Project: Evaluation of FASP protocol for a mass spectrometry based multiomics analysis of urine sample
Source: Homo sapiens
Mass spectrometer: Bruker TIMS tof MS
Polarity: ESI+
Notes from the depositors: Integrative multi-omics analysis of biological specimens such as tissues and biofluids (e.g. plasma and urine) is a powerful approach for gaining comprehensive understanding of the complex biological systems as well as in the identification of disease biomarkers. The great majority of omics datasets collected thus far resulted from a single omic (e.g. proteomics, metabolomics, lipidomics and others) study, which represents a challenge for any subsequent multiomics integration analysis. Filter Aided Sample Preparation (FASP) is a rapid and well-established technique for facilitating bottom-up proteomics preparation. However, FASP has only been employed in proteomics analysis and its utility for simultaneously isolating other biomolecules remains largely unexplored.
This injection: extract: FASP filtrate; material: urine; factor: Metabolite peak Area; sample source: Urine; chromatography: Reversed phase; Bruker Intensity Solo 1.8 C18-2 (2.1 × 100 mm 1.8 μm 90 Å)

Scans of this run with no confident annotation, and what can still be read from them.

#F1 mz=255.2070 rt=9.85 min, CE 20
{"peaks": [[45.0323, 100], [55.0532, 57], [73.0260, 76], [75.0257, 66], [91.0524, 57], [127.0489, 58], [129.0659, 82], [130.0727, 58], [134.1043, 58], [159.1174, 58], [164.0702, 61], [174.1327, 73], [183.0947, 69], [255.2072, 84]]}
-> Tentative composition C19H27+. Possibly formed in the source. Much of the strong signal is not assigned to this ion. The spectrum may be mixed.

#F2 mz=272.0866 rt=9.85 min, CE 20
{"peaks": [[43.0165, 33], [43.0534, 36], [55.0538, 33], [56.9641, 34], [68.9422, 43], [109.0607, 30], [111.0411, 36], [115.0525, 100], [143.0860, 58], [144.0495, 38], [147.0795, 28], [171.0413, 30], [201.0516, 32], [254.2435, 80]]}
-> Tentative composition C15H14NO4+. This ion alone may not settle the call.

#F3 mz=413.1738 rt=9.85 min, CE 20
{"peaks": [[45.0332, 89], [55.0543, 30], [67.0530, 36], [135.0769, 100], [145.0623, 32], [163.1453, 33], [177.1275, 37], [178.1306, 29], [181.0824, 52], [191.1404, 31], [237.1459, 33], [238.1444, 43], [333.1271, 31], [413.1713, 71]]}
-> Precursor loses C6H8O6 to 237.1459. Low-mass fragments fit 55.0543 C4H7+, 45.0332 C2H5O+. The spectrum may be mixed.
